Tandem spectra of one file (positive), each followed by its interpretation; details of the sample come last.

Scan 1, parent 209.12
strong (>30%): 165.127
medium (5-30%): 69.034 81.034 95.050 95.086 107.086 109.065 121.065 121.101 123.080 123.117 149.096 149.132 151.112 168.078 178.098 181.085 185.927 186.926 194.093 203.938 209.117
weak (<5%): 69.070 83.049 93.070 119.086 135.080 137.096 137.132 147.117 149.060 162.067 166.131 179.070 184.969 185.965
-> Not annotated. It comes off at 2.8 min.

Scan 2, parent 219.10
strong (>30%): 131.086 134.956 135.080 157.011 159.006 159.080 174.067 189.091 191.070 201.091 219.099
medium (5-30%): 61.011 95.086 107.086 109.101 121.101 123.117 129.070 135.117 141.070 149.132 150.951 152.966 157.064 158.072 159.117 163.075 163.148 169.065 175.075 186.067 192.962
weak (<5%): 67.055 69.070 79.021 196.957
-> Fragments with one fitting formula: 159.117 C12H15+, 141.070 C11H9+, 135.117 C10H15+, 135.080 C9H11O+, 131.086 C10H11+, 129.070 C10H9+, 123.117 C9H15+, 121.101 C9H13+, 109.101 C8H13+, 107.086 C8H11+, 95.086 C7H11+. It comes off at 2.8 min.

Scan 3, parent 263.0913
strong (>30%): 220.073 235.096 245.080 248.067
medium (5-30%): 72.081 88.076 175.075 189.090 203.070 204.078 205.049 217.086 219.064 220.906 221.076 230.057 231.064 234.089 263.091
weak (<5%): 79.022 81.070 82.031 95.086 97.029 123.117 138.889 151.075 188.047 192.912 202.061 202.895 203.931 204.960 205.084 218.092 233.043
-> Fragments with one fitting formula: 88.076 C4H10NO+, 72.081 C4H10N+. It comes off at 2.8 min.

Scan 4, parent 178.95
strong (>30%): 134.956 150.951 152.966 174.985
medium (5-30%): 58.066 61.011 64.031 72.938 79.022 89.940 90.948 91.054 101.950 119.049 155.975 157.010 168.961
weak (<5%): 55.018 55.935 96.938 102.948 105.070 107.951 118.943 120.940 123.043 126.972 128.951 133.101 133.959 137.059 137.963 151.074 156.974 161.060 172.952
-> Likely inorganic or metal-containing ion. It comes off at 2.8 min.

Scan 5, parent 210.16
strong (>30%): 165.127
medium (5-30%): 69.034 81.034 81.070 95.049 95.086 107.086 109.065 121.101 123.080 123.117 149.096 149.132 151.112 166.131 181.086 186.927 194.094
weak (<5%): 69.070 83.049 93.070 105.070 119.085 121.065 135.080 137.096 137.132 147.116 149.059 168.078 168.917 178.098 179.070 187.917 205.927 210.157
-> Fragments with one fitting formula: 151.112 C10H15O+, 149.132 C11H17+, 149.096 C10H13O+, 123.117 C9H15+, 123.080 C8H11O+, 121.101 C9H13+, 109.065 C7H9O+, 107.086 C8H11+, 95.086 C7H11+, 95.049 C6H7O+, 81.070 C6H9+, 81.034 C5H5O+, 69.034 C4H5O+. It comes off at 2.8 min.

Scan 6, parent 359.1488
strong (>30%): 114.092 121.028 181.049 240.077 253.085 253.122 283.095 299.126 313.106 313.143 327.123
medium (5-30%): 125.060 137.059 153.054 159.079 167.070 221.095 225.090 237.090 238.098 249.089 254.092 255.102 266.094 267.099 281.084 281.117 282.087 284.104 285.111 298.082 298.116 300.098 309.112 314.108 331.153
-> Fragments with one fitting formula: 125.060 C7H9O2+, 114.092 C6H12NO+. It comes off at 2.8 min.

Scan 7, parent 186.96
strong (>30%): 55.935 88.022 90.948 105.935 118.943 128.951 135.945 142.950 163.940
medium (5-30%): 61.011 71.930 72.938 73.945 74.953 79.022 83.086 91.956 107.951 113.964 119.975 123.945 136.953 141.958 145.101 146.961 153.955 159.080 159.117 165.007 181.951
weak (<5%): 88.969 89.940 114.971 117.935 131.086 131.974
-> Likely inorganic or metal-containing ion. It comes off at 2.8 min.

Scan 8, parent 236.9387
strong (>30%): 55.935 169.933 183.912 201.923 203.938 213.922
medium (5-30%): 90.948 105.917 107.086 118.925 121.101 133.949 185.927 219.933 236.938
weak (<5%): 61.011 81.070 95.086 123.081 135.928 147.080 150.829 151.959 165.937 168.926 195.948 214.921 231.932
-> Likely inorganic or metal-containing ion. It comes off at 2.8 min.

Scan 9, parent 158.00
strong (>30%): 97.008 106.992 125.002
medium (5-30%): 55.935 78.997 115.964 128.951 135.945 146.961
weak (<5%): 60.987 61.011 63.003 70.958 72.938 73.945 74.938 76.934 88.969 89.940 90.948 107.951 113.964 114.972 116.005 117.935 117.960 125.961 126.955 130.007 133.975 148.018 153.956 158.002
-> Likely inorganic or metal-containing ion. It comes off at 2.8 min.

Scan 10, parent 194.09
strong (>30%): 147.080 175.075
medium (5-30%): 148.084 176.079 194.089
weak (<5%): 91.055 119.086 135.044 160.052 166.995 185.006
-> C11H13O3+; most likely C11H12O3 as [M+H]+. No structure assigned. The selected precursor is its M+1 isotope peak. It comes off at 2.8 min.

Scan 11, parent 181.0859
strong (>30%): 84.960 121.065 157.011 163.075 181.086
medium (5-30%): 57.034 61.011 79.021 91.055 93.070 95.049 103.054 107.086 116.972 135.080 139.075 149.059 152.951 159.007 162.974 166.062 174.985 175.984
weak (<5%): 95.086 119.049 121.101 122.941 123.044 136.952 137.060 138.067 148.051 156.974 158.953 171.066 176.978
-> Fragments with one fitting formula: 135.080 C9H11O+, 123.044 C7H7O2+, 121.101 C9H13+, 121.065 C8H9O+, 107.086 C8H11+, 103.054 C8H7+, 95.086 C7H11+, 95.049 C6H7O+, 93.070 C7H9+, 91.055 C7H7+, 57.034 C3H5O+. Commonly read as 91.055 (benzyl or tropylium), though other structures fit. It comes off at 2.8 min.

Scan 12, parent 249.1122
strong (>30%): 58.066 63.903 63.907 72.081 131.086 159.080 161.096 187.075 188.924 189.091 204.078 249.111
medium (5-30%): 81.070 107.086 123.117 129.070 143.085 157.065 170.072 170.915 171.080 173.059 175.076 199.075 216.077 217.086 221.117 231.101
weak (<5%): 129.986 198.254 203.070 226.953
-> Fragments with one fitting formula: 143.085 C11H11+, 131.086 C10H11+, 129.070 C10H9+, 123.117 C9H15+, 107.086 C8H11+, 81.070 C6H9+, 72.081 C4H10N+, 58.066 C3H8N+. It comes off at 2.7 min.

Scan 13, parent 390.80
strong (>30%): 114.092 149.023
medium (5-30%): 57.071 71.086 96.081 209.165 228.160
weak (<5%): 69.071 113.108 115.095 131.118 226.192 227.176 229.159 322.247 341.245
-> Fragments with one fitting formula: 114.092 C6H12NO+, 96.081 C6H10N+, 71.086 C5H11+. It comes off at 2.7 min.

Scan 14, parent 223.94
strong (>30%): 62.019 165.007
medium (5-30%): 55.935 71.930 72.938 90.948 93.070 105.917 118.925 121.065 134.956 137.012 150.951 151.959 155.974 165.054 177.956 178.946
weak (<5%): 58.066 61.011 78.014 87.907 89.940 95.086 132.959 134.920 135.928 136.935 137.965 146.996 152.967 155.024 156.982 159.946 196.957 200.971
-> Unassigned. It comes off at 2.8 min.

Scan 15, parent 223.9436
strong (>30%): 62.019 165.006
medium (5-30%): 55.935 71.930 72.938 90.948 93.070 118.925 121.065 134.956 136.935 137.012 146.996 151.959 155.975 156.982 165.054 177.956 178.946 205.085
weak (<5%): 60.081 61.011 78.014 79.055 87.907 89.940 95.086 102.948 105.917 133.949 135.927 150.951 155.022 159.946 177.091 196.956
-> Likely inorganic or metal-containing ion. It comes off at 2.8 min.

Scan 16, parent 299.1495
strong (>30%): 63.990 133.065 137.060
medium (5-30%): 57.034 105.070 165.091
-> Fragments with one fitting formula: 137.060 C8H9O2+, 105.070 C8H9+. It comes off at 2.7 min.

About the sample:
Source: Euphorbiaceae
Mass spectrometer: Q-Exactive Plus
Preparation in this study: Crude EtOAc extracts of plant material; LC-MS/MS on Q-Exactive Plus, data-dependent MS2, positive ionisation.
Setting: New Caledonia
Extract: ethyl acetate
Material: plant crude extract
Method: Q-Exactive Plus, ddMS2, positive mode
Title: New Caledonian Euphorbiaceae part2
